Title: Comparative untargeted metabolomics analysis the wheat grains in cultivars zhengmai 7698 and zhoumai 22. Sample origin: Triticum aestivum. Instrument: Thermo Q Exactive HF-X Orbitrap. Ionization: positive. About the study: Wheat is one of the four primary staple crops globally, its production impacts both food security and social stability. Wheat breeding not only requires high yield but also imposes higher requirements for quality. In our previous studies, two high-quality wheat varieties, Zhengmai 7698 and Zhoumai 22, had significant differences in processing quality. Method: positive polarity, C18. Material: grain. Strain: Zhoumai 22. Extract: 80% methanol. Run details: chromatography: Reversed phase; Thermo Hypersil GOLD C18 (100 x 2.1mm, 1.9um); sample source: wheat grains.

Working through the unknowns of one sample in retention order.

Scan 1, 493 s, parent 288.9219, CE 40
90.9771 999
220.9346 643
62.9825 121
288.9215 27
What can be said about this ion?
Reads as inorganic or metal-containing ion. Confidence 0.65.

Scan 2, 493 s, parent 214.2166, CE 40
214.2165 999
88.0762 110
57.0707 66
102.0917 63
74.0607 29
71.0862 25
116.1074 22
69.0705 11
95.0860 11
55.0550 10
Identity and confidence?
[M+H]+ of C13H27NO; a weak lead is Tridecanamide, CCCCCCCCCCCCC(N)=O or something close to it. Likely class: Fatty Acyls. Confidence 0.67.
Chance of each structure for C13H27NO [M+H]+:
67% Tridecanamide, CCCCCCCCCCCCC(N)=O
33% something else
Peak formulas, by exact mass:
214.2165: C13H28NO+ precursor
116.1074: C6H14NO+ loss of C7H14
102.0917: C5H12NO+
95.0860: C7H11+
88.0762: C4H10NO+
74.0607: C3H8NO+
71.0862: C5H11+
69.0705: C5H9+
57.0707: C4H9+
55.0550: C4H7+

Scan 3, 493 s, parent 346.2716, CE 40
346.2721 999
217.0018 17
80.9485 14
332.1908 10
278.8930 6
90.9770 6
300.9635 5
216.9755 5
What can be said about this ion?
Composition C20H37NNaO2+; not identified further. Another ion of the same compound would help confirm this.

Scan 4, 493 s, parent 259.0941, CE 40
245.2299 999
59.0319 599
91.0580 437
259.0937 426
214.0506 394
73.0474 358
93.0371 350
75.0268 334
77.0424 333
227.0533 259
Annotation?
Unassigned. The spectrum may be mixed.

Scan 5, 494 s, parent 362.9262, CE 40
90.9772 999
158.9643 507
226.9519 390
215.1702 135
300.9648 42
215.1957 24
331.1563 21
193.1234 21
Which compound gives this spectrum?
Reads as inorganic or metal-containing ion. Confidence 0.80.

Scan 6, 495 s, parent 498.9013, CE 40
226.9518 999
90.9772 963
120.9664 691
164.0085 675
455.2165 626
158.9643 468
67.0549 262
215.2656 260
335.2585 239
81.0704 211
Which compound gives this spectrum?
Likely salt cluster ion: C7H3O10F6Na6+. This scan alone may not settle the call. Confidence 0.94. The spectrum may be mixed.

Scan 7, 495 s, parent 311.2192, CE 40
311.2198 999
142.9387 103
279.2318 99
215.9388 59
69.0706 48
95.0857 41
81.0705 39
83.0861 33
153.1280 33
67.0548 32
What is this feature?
Ion formula probably C16H32NaO4+. The call may need more than this one scan. Confidence 0.64.
Peak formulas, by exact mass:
311.2198: C16H32NaO4+ precursor
153.1280: C10H17O+
95.0857: C7H11+
83.0861: C6H11+
81.0705: C6H9+
69.0706: C5H9+
67.0548: C5H7+

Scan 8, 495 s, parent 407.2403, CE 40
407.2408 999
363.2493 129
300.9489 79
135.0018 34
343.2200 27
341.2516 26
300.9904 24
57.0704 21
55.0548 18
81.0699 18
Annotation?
Low-mass fragments fit 81.0699 C6H9+, 57.0704 C4H9+, 55.0548 C4H7+. The spectrum may be mixed.

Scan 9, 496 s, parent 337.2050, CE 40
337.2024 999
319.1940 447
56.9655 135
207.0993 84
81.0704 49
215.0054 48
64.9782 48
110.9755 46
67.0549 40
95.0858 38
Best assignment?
Low-mass fragments fit 95.0858 C7H11+, 81.0704 C6H9+, 67.0549 C5H7+. The spectrum may be mixed.

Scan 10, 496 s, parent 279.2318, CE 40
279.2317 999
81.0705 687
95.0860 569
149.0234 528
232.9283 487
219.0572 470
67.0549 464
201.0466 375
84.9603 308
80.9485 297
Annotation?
A weak lead: FA 18:2;O, C18H32O3, [M+H-H2O]+. Confidence 0.51. The spectrum may be mixed.
Peak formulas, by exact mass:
279.2317: C18H31O2+ precursor
95.0860: C7H11+
81.0705: C6H9+
67.0549: C5H7+

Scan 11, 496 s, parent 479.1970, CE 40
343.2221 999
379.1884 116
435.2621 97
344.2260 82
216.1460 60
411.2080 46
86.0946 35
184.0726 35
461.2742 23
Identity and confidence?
No confident match or formula. The spectrum may be mixed.

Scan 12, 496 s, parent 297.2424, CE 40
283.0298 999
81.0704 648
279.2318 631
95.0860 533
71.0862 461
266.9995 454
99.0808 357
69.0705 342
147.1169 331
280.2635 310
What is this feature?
Composition C18H33O3+; not identified further. Confidence 1.00.
Peak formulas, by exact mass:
279.2318: C18H31O2+ loss of H2O
147.1169: C11H15+
99.0808: C6H11O+
95.0860: C7H11+
81.0704: C6H9+
71.0862: C5H11+
69.0705: C5H9+

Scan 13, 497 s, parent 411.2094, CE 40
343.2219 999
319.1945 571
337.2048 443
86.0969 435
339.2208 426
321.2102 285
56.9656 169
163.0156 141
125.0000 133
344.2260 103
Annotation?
Low-mass fragments fit 86.0969 C5H12N+. Ranked ion formulas (unconfirmed): C24H31N2O2S+ (score 0.31, explains 71%). The spectrum may be mixed.

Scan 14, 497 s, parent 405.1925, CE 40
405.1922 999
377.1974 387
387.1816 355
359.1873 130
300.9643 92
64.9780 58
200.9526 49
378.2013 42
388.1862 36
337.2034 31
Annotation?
Precursor loses CH2O2 to 359.1873. Ranked ion formulas (unconfirmed): C23H25N4O3+ (score 0.67, explains 51%). The first would be C23H24N4O3 as [M+H]+. Under C23H25N4O3+: peaks explained: 387.1816 C23H23N4O2+, 377.1974 C22H25N4O2+, 359.1873 C22H23N4O+.

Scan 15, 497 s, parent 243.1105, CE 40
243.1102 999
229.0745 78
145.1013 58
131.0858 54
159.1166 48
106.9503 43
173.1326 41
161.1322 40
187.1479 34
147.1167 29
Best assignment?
Composition C12H16N2NaO2+; not identified further. Another ion of the same compound would help confirm this. Confidence 0.98.
Peak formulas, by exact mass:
243.1102: C12H16N2NaO2+ precursor
159.1166: C12H15+ loss of HN2NaO2
147.1167: C11H15+ loss of CHN2NaO2
145.1013: C11H13+ loss of CH3N2NaO2
131.0858: C10H11+

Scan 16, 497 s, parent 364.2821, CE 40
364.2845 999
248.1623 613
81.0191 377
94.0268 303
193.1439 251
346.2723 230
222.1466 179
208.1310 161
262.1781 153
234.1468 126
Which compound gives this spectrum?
Precursor loses H2O to 346.2723. Ranked ion formulas (unconfirmed): C20H39NNaO3+ (score 0.19, explains 80%).

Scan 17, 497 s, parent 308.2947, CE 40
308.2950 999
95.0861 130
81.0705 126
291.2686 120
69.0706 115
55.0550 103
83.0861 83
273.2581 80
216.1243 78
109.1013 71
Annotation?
C20H38NO+; most likely C20H37NO as [M+H]+. No structure assigned. Confidence 0.74.
Peak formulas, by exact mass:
308.2950: C20H38NO+ precursor
291.2686: C20H35O+ loss of NH3
273.2581: C20H33+ loss of H2O + NH3
109.1013: C8H13+
95.0861: C7H11+
83.0861: C6H11+
81.0705: C6H9+
69.0706: C5H9+
55.0550: C4H7+

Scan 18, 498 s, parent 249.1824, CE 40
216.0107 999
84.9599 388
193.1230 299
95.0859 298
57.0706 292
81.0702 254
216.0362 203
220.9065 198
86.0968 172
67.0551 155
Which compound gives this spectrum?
Low-mass fragments fit 95.0859 C7H11+, 86.0968 C5H12N+, 81.0702 C6H9+, 67.0551 C5H7+, 57.0706 C4H9+. Often a marker: 86.0968 (leucine or isoleucine immonium); isomers are possible.

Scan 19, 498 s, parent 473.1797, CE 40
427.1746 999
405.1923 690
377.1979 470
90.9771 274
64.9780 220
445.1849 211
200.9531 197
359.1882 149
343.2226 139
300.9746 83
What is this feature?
Precursor loses CO to 445.1849, CH2O2 to 427.1746.

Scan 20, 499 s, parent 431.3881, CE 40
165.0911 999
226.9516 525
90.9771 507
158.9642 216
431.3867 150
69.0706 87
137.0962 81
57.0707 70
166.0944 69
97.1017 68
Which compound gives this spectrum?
[M+H]+ of C29H50O2; probably alpha-Tocopherol, Cc1c(C)c2c(c(C)c1O)CCC(C)(CCCC(C)CCCC(C)CCCC(C)C)O2 or a near isomer. Much of the strong signal is not assigned to this ion. The spectrum may be mixed.

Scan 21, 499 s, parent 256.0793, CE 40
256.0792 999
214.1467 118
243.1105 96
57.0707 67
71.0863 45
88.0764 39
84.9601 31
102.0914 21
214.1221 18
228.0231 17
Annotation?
Low-mass fragments fit 102.0914 C5H12NO+, 88.0764 C4H10NO+, 71.0863 C5H11+.

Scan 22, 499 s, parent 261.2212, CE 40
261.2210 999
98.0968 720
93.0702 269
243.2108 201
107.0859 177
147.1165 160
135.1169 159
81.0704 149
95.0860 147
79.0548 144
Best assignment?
Composition C18H29O+; not identified further. Confidence 1.00. The spectrum may be mixed.
Peak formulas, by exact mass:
261.2210: C18H29O+ precursor
243.2108: C18H27+ loss of H2O
147.1165: C11H15+
135.1169: C10H15+
107.0859: C8H11+
95.0860: C7H11+
93.0702: C7H9+
81.0704: C6H9+
79.0548: C6H7+

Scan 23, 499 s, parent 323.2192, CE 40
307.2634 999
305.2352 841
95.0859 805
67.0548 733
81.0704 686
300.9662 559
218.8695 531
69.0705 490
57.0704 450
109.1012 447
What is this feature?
Composition C17H32NaO4+; not identified further. Another ion of the same compound would help confirm this. Confidence 0.91. The spectrum may be mixed.
Peak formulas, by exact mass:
109.1012: C8H13+
95.0859: C7H11+
81.0704: C6H9+
69.0705: C5H9+
67.0548: C5H7+
57.0704: C4H9+

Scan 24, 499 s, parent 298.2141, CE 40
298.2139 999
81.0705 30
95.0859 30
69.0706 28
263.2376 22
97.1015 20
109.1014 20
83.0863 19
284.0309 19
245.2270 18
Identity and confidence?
C18H29NNaO+; most likely C18H29NO as [M+Na]+. No structure assigned. Another ion of the same compound would help confirm this. Confidence 0.81.
Peak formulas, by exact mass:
298.2139: C18H29NNaO+ precursor
245.2270: C18H29+ loss of NNaO
109.1014: C8H13+
97.1015: C7H13+
95.0859: C7H11+
83.0863: C6H11+
81.0705: C6H9+
69.0706: C5H9+

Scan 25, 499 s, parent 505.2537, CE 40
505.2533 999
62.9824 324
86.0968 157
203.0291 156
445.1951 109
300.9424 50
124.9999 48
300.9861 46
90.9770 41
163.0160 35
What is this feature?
Low-mass fragments fit 86.0968 C5H12N+.

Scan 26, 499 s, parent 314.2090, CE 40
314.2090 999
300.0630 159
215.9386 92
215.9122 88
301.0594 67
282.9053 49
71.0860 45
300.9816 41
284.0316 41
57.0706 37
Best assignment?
Low-mass fragments fit 71.0860 C5H11+, 57.0706 C4H9+.

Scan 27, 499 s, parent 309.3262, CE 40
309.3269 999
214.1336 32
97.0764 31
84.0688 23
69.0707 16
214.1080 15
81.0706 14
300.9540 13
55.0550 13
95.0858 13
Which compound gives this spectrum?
C20H41N2+; most likely C20H40N2 as [M+H]+. No structure assigned. Confidence 0.86. The spectrum may be mixed.
Chance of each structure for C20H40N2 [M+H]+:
28% 2-heptadecyl-4,5-dihydro-1H-imidazole, CCCCCCCCCCCCCCCCCC1=NCCN1
8% 2-(15-methylhexadecyl)-4,5-dihydro-1H-imidazole, CC(C)CCCCCCCCCCCCCCC1=NCCN1
64% something else
Peak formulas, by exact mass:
309.3269: C20H41N2+ precursor
97.0764: C5H9N2+
95.0858: C7H11+
81.0706: C6H9+
69.0707: C5H9+
55.0550: C4H7+

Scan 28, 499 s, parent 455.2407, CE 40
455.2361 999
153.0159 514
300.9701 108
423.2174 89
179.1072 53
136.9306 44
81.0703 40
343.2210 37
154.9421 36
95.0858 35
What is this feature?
Low-mass fragments fit 95.0858 C7H11+, 81.0703 C6H9+.

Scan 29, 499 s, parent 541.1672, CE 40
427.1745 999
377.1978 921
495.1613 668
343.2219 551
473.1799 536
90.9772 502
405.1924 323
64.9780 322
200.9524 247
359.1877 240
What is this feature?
Ranked ion formulas (unconfirmed): C24H33N2O8S2+ (score 0.27, explains 81%).

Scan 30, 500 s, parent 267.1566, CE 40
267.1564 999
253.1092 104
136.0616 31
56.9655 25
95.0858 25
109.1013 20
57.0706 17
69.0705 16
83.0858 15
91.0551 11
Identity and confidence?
C13H24NaO4+; most likely C13H24O4 as [M+Na]+. No structure assigned.
